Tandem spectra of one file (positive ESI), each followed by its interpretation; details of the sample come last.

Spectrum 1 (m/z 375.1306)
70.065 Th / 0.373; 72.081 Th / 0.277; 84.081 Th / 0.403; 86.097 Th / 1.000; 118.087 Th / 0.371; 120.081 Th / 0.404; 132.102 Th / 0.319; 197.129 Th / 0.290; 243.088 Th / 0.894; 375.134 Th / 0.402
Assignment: Neutral losses: C5H8O4 to 243.088. Ion formula probably C17H19N4O6+. It comes off at 2.6 min.
Structure candidates for C17H18N4O6 [M+H]+, most likely first: Vitamin B2 aldehyde, Cc1cc2nc3c(=O)[nH]c(=O)nc-3n(CC(O)C(O)C(O)C=O)c2cc1C: 41%; Cc1cc2nc3c(=O)[nH]c(=O)nc-3n(CC3OC(O)C(O)C3O)c2cc1C: 11%; Cc1cc2nc3c(=O)[nH]c(=O)nc-3n(C3OCC(O)C(O)C3O)c2cc1C: 6%; none of these: 42%

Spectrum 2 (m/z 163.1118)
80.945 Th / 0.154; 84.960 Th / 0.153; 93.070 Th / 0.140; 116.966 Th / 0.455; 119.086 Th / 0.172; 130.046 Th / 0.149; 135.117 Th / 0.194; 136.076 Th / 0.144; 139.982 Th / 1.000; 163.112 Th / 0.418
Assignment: Neutral losses: CO to 135.117. Peaks explained: 135.117 C10H15+, 119.086 C9H11+. Ion formula probably C11H15O+. Some main peaks are unassigned, so the spectrum may be mixed. It comes off at 2.7 min.

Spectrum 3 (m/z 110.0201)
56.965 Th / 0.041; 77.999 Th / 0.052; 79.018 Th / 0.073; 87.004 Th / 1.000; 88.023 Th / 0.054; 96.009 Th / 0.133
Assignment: Reads as magnesium adduct ion (MgC2H4N3O+). This scan alone may not settle the call. It comes off at 2.7 min.

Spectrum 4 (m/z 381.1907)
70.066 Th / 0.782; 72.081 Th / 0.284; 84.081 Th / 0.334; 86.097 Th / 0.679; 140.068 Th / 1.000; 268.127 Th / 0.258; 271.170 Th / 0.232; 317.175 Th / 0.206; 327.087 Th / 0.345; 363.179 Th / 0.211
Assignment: Neutral losses: CH2O2 + H2O to 317.175. Small ions: 86.097 C5H12N+, 84.081 C5H10N+, 70.066 C4H8N+. Commonly read as 86.097 (leucine or isoleucine immonium), 84.081 (lysine or pipecolate immonium), 70.066 (proline immonium), though other structures fit. No formula scored well. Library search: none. It comes off at 2.7 min.

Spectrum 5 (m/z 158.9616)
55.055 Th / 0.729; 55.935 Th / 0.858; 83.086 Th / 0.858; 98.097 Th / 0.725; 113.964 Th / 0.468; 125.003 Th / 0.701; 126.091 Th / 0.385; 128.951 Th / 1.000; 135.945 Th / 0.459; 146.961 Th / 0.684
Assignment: Likely inorganic or metal-containing ion. It comes off at 2.7 min.

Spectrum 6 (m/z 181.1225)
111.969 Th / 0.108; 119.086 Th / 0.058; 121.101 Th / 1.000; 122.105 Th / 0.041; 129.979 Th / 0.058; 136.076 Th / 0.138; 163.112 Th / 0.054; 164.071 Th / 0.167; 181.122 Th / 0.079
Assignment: Neutral losses: C2H4O2 to 121.101. Likely formula C11H16O2 ([M+H]+, ion C11H17O2+). This scan alone may not settle the call. It comes off at 2.7 min.

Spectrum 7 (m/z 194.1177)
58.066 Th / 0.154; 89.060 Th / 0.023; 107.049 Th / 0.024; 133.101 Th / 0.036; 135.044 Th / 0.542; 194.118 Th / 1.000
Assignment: Neutral losses: C3H9N to 135.044. Fragment formulas: 135.044 C8H7O2+, 133.101 C10H13+, 107.049 C7H7O+, 58.066 C3H8N+. [M]+ of C11H16NO2; best candidate, uncertain: (4-carboxyphenyl)methyl-trimethylazanium, C[N+](C)(C)Cc1ccc(C(=O)O)cc1. It comes off at 2.6 min.
Structure candidates for C11H16NO2 [M]+, most likely first: (4-carboxyphenyl)methyl-trimethylazanium, C[N+](C)(C)Cc1ccc(C(=O)O)cc1: 56%; (3-carboxyphenyl)methyl-trimethylazanium, C[N+](C)(C)Cc1cccc(C(=O)O)c1: 6%; none of these: 38%

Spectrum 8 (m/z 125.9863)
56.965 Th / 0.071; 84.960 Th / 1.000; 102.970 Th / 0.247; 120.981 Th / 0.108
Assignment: Reads as calcium adduct ion (CaC3H4NO2+). It comes off at 2.6 min.

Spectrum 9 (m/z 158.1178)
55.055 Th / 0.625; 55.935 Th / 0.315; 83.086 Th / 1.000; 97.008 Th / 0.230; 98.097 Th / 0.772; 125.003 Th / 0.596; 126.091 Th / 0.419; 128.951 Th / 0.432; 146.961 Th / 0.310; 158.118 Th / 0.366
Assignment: Neutral losses: CH4O to 126.091, C2H4O2 to 98.097, C2H5NO2 to 83.086. Assigned ions: 126.091 C7H12NO+, 98.097 C6H12N+, 83.086 C6H11+, 55.055 C4H7+. Likely formula C8H15NO2 ([M+H]+, ion C8H16NO2+). It comes off at 2.7 min.

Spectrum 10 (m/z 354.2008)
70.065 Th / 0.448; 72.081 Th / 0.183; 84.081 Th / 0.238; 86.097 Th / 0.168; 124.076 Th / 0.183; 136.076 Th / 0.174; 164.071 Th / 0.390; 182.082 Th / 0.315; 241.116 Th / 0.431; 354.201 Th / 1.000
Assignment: Ion formula probably C15H29N3NaO5+. This ion alone may not settle the call. It comes off at 2.6 min.

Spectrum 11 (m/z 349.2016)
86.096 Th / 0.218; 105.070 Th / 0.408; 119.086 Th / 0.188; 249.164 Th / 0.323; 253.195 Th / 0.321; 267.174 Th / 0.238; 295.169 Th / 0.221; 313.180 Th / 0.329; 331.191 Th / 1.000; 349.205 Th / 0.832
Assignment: Neutral losses: H2O to 331.191, 2 H2O to 313.180. Small ions: 119.086 C9H11+, 105.070 C8H9+, 86.096 C5H12N+. Commonly read as 86.096 (leucine or isoleucine immonium), though other structures fit. No formula scored well. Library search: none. It comes off at 2.7 min.

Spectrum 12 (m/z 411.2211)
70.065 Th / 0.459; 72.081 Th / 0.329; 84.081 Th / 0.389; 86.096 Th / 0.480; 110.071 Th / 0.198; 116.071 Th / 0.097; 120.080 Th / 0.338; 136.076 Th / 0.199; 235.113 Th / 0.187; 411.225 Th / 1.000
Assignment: Small ions: 86.096 C5H12N+, 84.081 C5H10N+, 70.065 C4H8N+. Commonly read as 86.096 (leucine or isoleucine immonium), 84.081 (lysine or pipecolate immonium), 70.065 (proline immonium), though other structures fit. No formula scored well. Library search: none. It comes off at 2.6 min.

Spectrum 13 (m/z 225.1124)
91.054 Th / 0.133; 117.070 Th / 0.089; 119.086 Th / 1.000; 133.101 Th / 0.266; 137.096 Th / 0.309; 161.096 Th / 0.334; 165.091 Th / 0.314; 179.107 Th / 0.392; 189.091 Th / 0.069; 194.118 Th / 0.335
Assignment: Neutral losses: CH2O2 to 179.107, C2H4O2 to 165.091, CH2O2 + H2O to 161.096. Fragment formulas: 179.107 C11H15O2+, 161.096 C11H13O+, 119.086 C9H11+. Likely formula C12H16O4 ([M+H]+, ion C12H17O4+). It comes off at 2.7 min.

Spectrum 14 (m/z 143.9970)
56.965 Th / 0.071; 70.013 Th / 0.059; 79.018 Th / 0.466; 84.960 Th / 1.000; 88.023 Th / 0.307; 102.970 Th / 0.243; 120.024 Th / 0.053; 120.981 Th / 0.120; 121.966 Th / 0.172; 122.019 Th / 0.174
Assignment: Likely inorganic or metal-containing ion. This scan alone may not settle the call. It comes off at 2.6 min.

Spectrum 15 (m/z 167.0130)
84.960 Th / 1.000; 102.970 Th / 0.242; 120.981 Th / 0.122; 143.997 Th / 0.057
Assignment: Likely inorganic or metal-containing ion. It comes off at 2.7 min.

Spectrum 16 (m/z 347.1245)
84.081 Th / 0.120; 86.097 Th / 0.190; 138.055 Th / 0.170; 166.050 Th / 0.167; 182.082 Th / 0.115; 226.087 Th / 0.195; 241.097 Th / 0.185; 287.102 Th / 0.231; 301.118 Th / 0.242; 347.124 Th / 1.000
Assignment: Peaks explained: 301.118 C16H17N2O4+, 287.102 C15H15N2O4+, 226.087 C14H12NO2+, 86.097 C5H12N+. Likely formula C17H18N2O6 ([M+H]+, ion C17H19N2O6+). It comes off at 2.7 min.

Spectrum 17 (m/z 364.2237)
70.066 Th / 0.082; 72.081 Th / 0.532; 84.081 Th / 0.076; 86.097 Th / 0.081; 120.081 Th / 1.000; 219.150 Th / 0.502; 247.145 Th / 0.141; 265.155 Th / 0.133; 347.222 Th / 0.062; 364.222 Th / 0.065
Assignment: Fragment formulas: 120.081 C8H10N+, 72.081 C4H10N+. [M+H]+ of C19H29N3O4; a weak lead is Val-Phe-Val, CC(C)C(N)C(=O)NC(Cc1ccccc1)C(=O)NC(C(=O)O)C(C)C or something close to it. Class: Polypeptides. It comes off at 2.7 min.
Structure candidates for C19H29N3O4 [M+H]+, most likely first: Phe-Val-Val, CC(C)C(NC(=O)C(NC(=O)C(N)Cc1ccccc1)C(C)C)C(=O)O: 30%; Val-Phe-Val, CC(C)C(N)C(=O)NC(Cc1ccccc1)C(=O)NC(C(=O)O)C(C)C: 5%; none of these: 65%

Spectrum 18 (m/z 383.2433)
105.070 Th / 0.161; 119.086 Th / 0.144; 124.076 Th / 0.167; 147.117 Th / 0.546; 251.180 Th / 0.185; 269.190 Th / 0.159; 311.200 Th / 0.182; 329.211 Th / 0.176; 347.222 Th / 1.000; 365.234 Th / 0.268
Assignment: Neutral losses: H2O to 365.234, 2 H2O to 347.222, 3 H2O to 329.211. Small ions: 147.117 C11H15+, 124.076 C7H10NO+, 105.070 C8H9+. No formula scored well. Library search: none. It comes off at 2.8 min.

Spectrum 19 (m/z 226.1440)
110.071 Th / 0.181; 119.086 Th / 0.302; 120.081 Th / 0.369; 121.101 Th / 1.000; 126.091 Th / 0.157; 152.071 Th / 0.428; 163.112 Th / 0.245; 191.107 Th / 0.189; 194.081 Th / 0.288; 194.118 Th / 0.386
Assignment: Neutral losses: CH4O to 194.118, H2O + NH3 to 191.107. Assigned ions: 152.071 C8H10NO2+, 121.101 C9H13+. Ion formula probably C12H20NO3+. It comes off at 2.7 min.

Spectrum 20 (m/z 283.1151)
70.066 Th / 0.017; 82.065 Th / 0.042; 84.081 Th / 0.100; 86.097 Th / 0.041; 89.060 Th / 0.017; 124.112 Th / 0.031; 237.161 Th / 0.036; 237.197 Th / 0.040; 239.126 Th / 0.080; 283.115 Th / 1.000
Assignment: Neutral losses: CO2 to 239.126. Small ions: 86.097 C5H12N+, 84.081 C5H10N+, 82.065 C5H8N+. Commonly read as 86.097 (leucine or isoleucine immonium), 84.081 (lysine or pipecolate immonium), though other structures fit. No formula scored well. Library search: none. It comes off at 2.6 min.

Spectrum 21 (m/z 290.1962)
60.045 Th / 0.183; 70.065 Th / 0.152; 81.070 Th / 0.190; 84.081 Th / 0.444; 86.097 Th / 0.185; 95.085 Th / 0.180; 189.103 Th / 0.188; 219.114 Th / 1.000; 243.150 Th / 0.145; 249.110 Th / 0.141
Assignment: Small ions: 86.097 C5H12N+, 84.081 C5H10N+, 81.070 C6H9+. Commonly read as 86.097 (leucine or isoleucine immonium), 84.081 (lysine or pipecolate immonium), though other structures fit. No formula scored well. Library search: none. It comes off at 2.7 min.

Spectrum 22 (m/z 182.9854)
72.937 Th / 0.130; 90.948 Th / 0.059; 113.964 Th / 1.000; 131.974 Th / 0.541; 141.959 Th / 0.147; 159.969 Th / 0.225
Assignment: Likely inorganic or metal-containing ion. It comes off at 2.8 min.

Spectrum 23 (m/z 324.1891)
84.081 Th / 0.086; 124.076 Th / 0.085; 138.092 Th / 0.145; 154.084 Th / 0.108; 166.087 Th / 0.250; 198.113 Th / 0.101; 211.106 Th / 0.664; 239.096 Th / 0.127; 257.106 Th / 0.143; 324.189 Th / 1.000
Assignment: Fragments: 211.106 C8H16N2NaO3+, 166.087 C9H12NO2+. Likely formula C14H27N3O4 ([M+Na]+, ion C14H27N3NaO4+). It comes off at 2.8 min.

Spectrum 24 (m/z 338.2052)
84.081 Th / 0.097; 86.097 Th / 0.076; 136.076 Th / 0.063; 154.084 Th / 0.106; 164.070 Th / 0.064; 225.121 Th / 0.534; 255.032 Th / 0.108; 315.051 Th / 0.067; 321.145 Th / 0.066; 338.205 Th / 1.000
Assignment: Assigned ions: 225.121 C9H18N2NaO3+, 154.084 C6H13NNaO2+, 86.097 C5H12N+, 84.081 C5H10N+. Ion formula probably C15H29N3NaO4+. It comes off at 2.7 min.

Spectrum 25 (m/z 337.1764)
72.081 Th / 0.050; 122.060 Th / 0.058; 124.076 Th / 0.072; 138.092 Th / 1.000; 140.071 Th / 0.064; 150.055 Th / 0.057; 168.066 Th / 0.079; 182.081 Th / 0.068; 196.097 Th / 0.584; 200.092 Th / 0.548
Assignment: Formula candidates: C17H25N2O5+ (93% of fragment height). If right, neutral C17H24N2O5, [M+H]+. Under C17H25N2O5+: fragments: 200.092 C9H14NO4+, 196.097 C10H14NO3+, 168.066 C8H10NO3+, 138.092 C8H12NO+. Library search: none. It comes off at 2.6 min.

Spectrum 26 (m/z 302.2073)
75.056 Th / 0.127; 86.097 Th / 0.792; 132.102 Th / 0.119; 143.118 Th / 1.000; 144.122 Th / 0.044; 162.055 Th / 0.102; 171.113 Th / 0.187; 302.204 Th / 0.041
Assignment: Fragment formulas: 171.113 C8H15N2O2+, 143.118 C7H15N2O+, 86.097 C5H12N+. [M+H]+ of C14H27N3O4; a weak lead is Gly-Leu-Ile, CCC(C)C(NC(=O)C(CC(C)C)NC(=O)CN)C(=O)O or something close to it. It comes off at 2.6 min.
Structure candidates for C14H27N3O4 [M+H]+, most likely first: Gly-Ile-Ile, CCC(C)C(NC(=O)C(NC(=O)CN)C(C)CC)C(=O)O: 17%; Gly-Leu-Ile, CCC(C)C(NC(=O)C(CC(C)C)NC(=O)CN)C(=O)O: 5%; Gly-Ile-Leu, CCC(C)C(NC(=O)CN)C(=O)NC(CC(C)C)C(=O)O: 4%; none of these: 74%

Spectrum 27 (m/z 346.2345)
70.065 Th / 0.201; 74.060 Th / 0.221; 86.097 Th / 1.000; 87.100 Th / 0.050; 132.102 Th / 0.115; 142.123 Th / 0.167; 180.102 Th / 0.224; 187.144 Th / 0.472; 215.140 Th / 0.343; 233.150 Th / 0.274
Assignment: Peaks explained: 233.150 C10H21N2O4+, 215.140 C10H19N2O3+, 187.144 C9H19N2O2+, 86.097 C5H12N+. [M+H]+ of C16H31N3O5; a weak lead is Thr-Leu-Ile, CCC(C)C(NC(=O)C(CC(C)C)NC(=O)C(N)C(C)O)C(=O)O or something close to it. It comes off at 2.7 min.
Structure candidates for C16H31N3O5 [M+H]+, most likely first: Thr-Ile-Ile, CCC(C)C(NC(=O)C(NC(=O)C(N)C(C)O)C(C)CC)C(=O)O: 13%; Thr-Ile-Leu, CCC(C)C(NC(=O)C(N)C(C)O)C(=O)NC(CC(C)C)C(=O)O: 7%; Thr-Leu-Ile, CCC(C)C(NC(=O)C(CC(C)C)NC(=O)C(N)C(C)O)C(=O)O: 5%; none of these: 75%

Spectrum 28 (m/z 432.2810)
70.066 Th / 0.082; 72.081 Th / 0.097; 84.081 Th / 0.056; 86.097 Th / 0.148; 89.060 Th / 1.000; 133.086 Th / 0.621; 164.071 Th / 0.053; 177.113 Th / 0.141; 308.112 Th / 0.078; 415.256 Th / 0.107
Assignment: Neutral losses: NH3 to 415.256. Peaks explained: 177.113 C8H17O4+, 133.086 C6H13O3+, 89.060 C4H9O2+. [M+NH4]+ of C18H38O10, probably Nonaethylene glycol, OCCOCCOCCOCCOCCOCCOCCOCCOCCO. It comes off at 2.6 min.
Structure candidates for C18H38O10 [M+NH4]+, most likely first: Nonaethylene glycol, OCCOCCOCCOCCOCCOCCOCCOCCOCCO: 83%; none of these: 17%

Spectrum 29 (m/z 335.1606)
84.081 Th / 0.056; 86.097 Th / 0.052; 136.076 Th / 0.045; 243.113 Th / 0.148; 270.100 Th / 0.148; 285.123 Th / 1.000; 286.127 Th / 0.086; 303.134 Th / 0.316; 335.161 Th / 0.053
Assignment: Neutral losses: CH4O to 303.134. Fragments: 303.134 C16H19N2O4+, 285.123 C16H17N2O3+, 243.113 C14H15N2O2+. Likely formula C17H22N2O5 ([M+H]+, ion C17H23N2O5+). It comes off at 2.7 min.

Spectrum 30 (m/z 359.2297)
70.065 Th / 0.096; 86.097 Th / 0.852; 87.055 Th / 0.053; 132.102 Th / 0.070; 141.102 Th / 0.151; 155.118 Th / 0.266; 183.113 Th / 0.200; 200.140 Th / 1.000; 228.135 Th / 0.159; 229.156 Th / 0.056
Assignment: Peaks explained: 228.135 C10H18N3O3+, 200.140 C9H18N3O2+, 183.113 C9H15N2O2+, 155.118 C8H15N2O+, 141.102 C7H13N2O+, 86.097 C5H12N+. [M+H]+ of C16H30N4O5; a weak lead is Asn-Leu-Ile, CCC(C)C(NC(=O)C(CC(C)C)NC(=O)C(N)CC(N)=O)C(=O)O or something close to it. It comes off at 2.6 min.
